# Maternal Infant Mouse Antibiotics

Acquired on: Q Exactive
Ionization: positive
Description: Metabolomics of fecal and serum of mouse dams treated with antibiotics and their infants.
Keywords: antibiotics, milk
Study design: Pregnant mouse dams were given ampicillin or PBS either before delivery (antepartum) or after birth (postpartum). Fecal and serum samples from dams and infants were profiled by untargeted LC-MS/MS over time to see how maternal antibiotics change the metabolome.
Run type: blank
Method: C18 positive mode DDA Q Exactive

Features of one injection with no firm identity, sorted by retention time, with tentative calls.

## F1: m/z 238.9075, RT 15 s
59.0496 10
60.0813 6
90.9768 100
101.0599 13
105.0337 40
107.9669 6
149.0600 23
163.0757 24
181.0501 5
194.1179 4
Unknown.

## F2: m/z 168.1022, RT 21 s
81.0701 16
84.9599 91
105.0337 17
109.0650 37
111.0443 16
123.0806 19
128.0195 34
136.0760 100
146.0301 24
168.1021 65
Best ion formula, uncertain: C9H14NO2+.
Possible structures for C9H13NO2 [M+H]+ (probability): 0.25 Azaspirodecanedione, O=C1CC2(CCCC2)CC(=O)N1 | 0.75 something else
Annotated peaks: 81.0701 = C6H9+ (C3H5NO2 lost) | 105.0337 = C7H5O+ (C2H9NO lost) | 109.0650 = C7H9O+ (C2H5NO lost) | 111.0443 = C6H7O2+ (C3H7N lost) | 123.0806 = C8H11O+ (CH3NO lost) | 136.0760 = C8H10NO+ (CH4O lost) | 168.1021 = C9H14NO2+ (precursor)

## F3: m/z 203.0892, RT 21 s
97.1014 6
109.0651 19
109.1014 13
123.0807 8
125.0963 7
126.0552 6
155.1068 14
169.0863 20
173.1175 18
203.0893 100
Best ion formula, uncertain: C7H16NaO5+. This ion alone may not settle the call.

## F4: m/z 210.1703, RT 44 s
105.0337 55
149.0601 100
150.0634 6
Best ion formula, uncertain: C9H24NO4+. The call may need more than this one scan. Much of the strong signal is not assigned to this ion.

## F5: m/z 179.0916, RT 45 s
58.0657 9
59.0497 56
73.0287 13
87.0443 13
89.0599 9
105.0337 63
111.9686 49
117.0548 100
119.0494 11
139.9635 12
Ion C7H15O5+, likely [M+H]+ of C7H14O5; structure open.
Annotated peaks: 59.0497 = C3H7O+ | 73.0287 = C3H5O2+ | 87.0443 = C4H7O2+ (C3H8O3 lost) | 89.0599 = C4H9O2+ (C3H6O3 lost) | 117.0548 = C5H9O3+ (C2H6O2 lost)

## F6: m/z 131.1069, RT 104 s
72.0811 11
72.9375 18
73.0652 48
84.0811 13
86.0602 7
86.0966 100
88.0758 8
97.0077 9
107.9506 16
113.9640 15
Small ions: 88.0758 C4H10NO+, 86.0966 C5H12N+, 86.0602 C4H8NO+, 84.0811 C5H10N+, 73.0652 C4H9O+, 72.0811 C4H10N+. Often a marker: 86.0966 (leucine or isoleucine immonium); isomers are possible.

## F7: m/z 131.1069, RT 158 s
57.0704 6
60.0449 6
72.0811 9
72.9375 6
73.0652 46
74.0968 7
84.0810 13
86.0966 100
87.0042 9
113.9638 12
Small ions: 86.0966 C5H12N+, 84.0810 C5H10N+, 74.0968 C4H12N+, 73.0652 C4H9O+, 72.0811 C4H10N+, 60.0449 C2H6NO+, 57.0704 C4H9+. Often a marker: 86.0966 (leucine or isoleucine immonium); isomers are possible.

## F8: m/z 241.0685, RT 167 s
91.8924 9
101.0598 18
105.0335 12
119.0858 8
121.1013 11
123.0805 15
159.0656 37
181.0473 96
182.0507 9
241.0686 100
Tentatively triacetin, CC(=O)OCC(COC(C)=O)OC(C)=O or a related isomer (C9H14O6, [M+Na]+).
Possible structures for C9H14O6 [M+Na]+ (probability): 0.43 triacetin, CC(=O)OCC(COC(C)=O)OC(C)=O | 0.06 dimethyl 3-acetyloxypentanedioate, COC(=O)CC(CC(=O)OC)OC(C)=O | 0.51 something else
Annotated peaks: 101.0598 = C5H9O2+ | 105.0335 = C7H5O+ | 123.0805 = C8H11O+ | 159.0656 = C7H11O4+ (C2H3NaO2 lost) | 181.0473 = C7H10NaO4+ (C2H4O2 lost) | 241.0686 = C9H14NaO6+ (precursor)

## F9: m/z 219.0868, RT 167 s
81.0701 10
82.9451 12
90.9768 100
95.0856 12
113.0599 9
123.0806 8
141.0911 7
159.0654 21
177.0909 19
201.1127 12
Best ion formula, uncertain: C9H15O6+. Much of the strong signal is not assigned to this ion.

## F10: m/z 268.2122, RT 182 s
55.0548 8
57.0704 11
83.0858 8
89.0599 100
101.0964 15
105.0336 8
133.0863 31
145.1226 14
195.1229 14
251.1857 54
Likely Tetraethyleneglycol monobutyl ether, CCCCOCCOCCOCCOCCO (C12H26O5, [M+NH4]+). Class: Organooxygen compounds.
Possible structures for C12H26O5 [M+NH4]+ (probability): 0.89 Tetraethyleneglycol monobutyl ether, CCCCOCCOCCOCCOCCO | 0.11 something else
Annotated peaks: 55.0548 = C4H7+ | 57.0704 = C4H9+ (*CCCC) | 83.0858 = C6H11+ | 89.0599 = C4H9O2+ (*CCOCCO) | 101.0964 = C6H13O+ (*CCOCCCC) | 133.0863 = C6H13O3+ (*CCOCCOCCO) | 145.1226 = C8H17O2+ (*CCOCCOCCCC) | 195.1229 = C8H19O5+ (*OCCOCCOCCOCCO) | 251.1857 = C12H27O5+ (NH3 lost)

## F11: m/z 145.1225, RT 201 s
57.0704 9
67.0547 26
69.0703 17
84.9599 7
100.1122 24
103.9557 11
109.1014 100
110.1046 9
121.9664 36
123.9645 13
Ion C8H17O2+, likely [M+H]+ of C8H16O2; structure open.
Annotated peaks: 57.0704 = C4H9+ (C4H8O2 lost) | 67.0547 = C5H7+ (C3H10O2 lost) | 69.0703 = C5H9+ (C3H8O2 lost) | 109.1014 = C8H13+ (2 H2O lost)

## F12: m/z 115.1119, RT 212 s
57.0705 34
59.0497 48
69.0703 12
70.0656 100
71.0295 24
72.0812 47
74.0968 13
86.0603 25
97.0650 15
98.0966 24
Losses from the precursor: C2H6O to 69.0703, C4H8 to 59.0497. Small ions: 74.0968 C4H12N+, 72.0812 C4H10N+, 70.0656 C4H8N+, 69.0703 C5H9+, 59.0497 C3H7O+, 57.0705 C4H9+. Often a marker: 70.0656 (proline immonium); isomers are possible.

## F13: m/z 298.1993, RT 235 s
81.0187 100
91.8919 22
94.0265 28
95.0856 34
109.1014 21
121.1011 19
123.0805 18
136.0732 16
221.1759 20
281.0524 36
Best ion formula, uncertain: C14H29NNaO4+. This ion alone may not settle the call.
Annotated peaks: 81.0187 = CH5O4+ | 94.0265 = C3H5NNaO+ | 95.0856 = C7H11+ | 109.1014 = C8H13+ | 121.1011 = C9H13+ | 123.0805 = C8H11O+ | 136.0732 = C6H11NNaO+ | 221.1759 = C11H25O4+ (C3H4NNa lost)

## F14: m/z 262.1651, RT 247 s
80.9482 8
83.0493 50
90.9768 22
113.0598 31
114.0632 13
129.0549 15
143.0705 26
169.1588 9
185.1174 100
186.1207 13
Best ion formula, uncertain: C12H24NO5+.
Annotated peaks: 83.0493 = C5H7O+ | 113.0598 = C6H9O2+ | 129.0549 = C6H9O3+ | 143.0705 = C7H11O3+ | 169.1588 = C11H21O+ (CH3NO4 lost) | 185.1174 = C10H17O3+ (C2H7NO2 lost)

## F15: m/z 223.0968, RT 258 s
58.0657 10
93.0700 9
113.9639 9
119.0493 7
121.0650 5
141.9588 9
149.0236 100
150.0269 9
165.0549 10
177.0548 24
Likely Diethyl phthalate, CCOC(=O)c1ccccc1C(=O)OCC (C12H14O4, [M+H]+). Class: Benzene and substituted derivatives.
Possible structures for C12H14O4 [M+H]+ (probability): 0.89 Diethyl phthalate, CCOC(=O)c1ccccc1C(=O)OCC | 0.11 something else
Annotated peaks: 93.0700 = C7H9+ | 119.0493 = C8H7O+ | 121.0650 = C8H9O+ | 149.0236 = C8H5O3+ (C4H10O lost) | 165.0549 = C9H9O3+ (C3H6O lost) | 177.0548 = C10H9O3+ (C2H6O lost)
